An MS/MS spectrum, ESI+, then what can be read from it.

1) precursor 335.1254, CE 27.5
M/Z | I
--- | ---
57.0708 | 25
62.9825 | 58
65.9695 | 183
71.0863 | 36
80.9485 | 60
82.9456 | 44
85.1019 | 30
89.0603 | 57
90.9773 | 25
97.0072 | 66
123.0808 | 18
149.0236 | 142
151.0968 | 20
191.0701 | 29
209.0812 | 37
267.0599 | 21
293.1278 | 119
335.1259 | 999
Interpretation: The ion is C19H20NaO4+. This ion alone may not settle the call. RT 1154 s.

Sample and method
Organism: Homo sapiens
Acquired on: Thermo Q Exactive Orbitrap
Preparation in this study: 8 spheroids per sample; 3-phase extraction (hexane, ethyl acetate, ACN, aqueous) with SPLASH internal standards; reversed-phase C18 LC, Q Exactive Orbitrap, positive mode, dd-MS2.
Run details: method: ACN phase; reversed phase C18; positive mode; treatment: adipogenic differentiation cocktail; material: Adipocyte spheroids; extract: ACN phase; strain: TERT-hWA; time: day 6
Data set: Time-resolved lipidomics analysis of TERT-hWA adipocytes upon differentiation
